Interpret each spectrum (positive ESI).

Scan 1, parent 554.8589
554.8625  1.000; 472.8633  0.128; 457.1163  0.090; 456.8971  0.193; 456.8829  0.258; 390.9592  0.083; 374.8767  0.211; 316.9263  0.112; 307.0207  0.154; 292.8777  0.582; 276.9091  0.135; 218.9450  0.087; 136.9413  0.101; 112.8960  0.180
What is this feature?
Reads as inorganic or metal-containing ion. A better scan would help confirm this. Estimated probability 0.75. Eluted at 0.5 min.

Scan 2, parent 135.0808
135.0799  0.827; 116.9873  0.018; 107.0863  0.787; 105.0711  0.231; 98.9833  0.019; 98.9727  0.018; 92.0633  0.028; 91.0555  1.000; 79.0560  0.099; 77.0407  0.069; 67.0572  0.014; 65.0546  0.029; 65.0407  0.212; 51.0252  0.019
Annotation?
Ion formula probably C9H11O+. A better scan would help confirm this. Eluted at 0.7 min.

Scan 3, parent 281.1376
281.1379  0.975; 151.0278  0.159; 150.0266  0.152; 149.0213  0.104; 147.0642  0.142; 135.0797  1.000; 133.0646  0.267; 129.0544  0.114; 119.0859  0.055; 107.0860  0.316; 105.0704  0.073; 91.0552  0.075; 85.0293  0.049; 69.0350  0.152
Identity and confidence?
Ion C15H21O5+, likely [M+H]+ of C15H20O5; structure open. Estimated probability 0.75. Eluted at 0.7 min.
Peak formulas, by exact mass: 85.0293 C4H5O2+; 91.0552 C7H7+; 105.0704 C8H9+; 107.0860 C8H11+; 119.0859 C9H11+; 129.0544 C6H9O3+; 133.0646 C9H9O+; 135.0797 C9H11O+; 147.0642 C6H11O4+; 281.1379 C15H21O5+ precursor

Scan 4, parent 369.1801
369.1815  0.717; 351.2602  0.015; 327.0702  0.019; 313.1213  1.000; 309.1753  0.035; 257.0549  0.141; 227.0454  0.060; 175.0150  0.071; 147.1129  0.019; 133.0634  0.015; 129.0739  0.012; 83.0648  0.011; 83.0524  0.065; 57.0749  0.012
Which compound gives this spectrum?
Ion formula probably C21H25N2O4+. A better scan would help confirm this. Eluted at 0.8 min.

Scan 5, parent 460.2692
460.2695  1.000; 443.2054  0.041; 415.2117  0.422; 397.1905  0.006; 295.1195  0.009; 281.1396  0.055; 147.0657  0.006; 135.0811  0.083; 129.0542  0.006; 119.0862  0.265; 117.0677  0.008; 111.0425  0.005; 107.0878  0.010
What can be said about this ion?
Ion formula probably C26H38NO6+. Estimated probability 0.59. Eluted at 0.6 min.
Peak formulas, by exact mass: 119.0862 C9H11+; 135.0811 C9H11O+; 281.1396 C15H21O5+; 415.2117 C24H31O6+ (loss of C2H7N); 460.2695 C26H38NO6+ precursor

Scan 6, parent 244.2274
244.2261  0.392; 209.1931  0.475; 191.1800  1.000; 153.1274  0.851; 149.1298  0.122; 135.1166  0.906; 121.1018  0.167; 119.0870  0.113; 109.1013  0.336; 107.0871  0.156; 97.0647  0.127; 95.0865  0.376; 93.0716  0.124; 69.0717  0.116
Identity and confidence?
Ion formula probably C14H30NO2+. A better scan would help confirm this. Eluted at 0.8 min.

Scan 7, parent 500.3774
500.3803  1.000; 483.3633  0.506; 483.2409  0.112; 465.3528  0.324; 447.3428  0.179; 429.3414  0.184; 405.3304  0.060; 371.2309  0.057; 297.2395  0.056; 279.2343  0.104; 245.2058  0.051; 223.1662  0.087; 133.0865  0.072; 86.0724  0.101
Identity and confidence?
Ion formula probably C24H54NO9+. This spectrum alone may not be enough to confirm it. Eluted at 0.8 min.

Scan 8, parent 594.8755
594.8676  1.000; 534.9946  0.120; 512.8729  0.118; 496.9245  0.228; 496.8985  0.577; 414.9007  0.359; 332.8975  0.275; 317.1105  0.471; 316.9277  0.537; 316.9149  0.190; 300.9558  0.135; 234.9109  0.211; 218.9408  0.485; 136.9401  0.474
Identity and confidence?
Reads as inorganic or metal-containing ion. A better scan would help confirm this. Estimated probability 0.76. Eluted at 0.5 min.

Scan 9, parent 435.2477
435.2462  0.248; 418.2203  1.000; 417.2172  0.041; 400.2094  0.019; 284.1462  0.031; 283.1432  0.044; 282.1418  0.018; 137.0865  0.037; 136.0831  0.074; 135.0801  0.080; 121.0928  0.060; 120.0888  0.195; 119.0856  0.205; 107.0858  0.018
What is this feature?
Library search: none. Formula: undetermined. Mass differences fit NH3 to 418.2203. Small ions: 119.0856 C9H11+. Eluted at 0.6 min.

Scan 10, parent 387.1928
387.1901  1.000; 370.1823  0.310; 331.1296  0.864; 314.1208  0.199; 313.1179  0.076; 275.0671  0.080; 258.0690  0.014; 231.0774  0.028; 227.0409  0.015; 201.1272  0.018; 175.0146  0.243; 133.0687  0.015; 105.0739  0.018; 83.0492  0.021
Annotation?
Ion formula probably C21H27N2O5+. A better scan would help confirm this. Estimated probability 0.65. Eluted at 0.8 min.
Peak formulas, by exact mass: 275.0671 C13H11N2O5+; 313.1179 C17H17N2O4+ (loss of C4H10O); 331.1296 C17H19N2O5+ (loss of C4H8); 387.1901 C21H27N2O5+ precursor

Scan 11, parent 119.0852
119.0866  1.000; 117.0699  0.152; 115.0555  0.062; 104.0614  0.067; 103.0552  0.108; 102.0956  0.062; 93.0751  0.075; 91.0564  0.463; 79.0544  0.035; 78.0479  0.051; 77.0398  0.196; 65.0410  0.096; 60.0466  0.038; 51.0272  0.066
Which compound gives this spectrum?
The ion is C9H11+. May be an in-source fragment. Eluted at 0.8 min.

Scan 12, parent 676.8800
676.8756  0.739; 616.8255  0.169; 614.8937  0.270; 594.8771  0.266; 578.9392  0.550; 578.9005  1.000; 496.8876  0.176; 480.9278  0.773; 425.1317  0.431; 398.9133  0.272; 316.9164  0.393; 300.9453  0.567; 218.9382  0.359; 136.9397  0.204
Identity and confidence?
Reads as inorganic or metal-containing ion. A better scan would help confirm this. Estimated probability 0.73. Eluted at 0.5 min.

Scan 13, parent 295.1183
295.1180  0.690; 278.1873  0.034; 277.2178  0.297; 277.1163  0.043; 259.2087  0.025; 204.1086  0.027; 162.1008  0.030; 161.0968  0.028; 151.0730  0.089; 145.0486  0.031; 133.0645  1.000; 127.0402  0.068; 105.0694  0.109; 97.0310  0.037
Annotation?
The ion is C15H19O6+. A better scan would help confirm this. Estimated probability 0.92. Eluted at 0.7 min.
Peak formulas, by exact mass: 105.0694 C8H9+; 133.0645 C9H9O+; 295.1180 C15H19O6+ precursor

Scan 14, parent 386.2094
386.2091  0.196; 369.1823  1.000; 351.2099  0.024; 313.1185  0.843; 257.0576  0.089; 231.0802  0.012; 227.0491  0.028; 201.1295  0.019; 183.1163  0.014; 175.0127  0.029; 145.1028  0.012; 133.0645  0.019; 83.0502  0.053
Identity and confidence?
Ion formula probably C19H33NO5P+. Estimated probability 0.57. Eluted at 0.8 min.
Peak formulas, by exact mass: 257.0576 C11H14O5P+; 313.1185 C15H22O5P+ (loss of C4H11N); 369.1823 C19H30O5P+ (loss of NH3); 386.2091 C19H33NO5P+ precursor

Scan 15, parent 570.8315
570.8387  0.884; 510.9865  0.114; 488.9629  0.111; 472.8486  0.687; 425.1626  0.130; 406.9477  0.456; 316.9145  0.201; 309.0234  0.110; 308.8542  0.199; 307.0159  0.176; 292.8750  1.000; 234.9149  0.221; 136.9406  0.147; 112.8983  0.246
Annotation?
Reads as inorganic or metal-containing ion. Estimated probability 0.80. Eluted at 0.5 min.

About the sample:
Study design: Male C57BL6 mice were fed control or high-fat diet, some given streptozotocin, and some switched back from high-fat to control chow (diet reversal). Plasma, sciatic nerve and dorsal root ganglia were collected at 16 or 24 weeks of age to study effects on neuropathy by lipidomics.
Run type: pooled QC
Study: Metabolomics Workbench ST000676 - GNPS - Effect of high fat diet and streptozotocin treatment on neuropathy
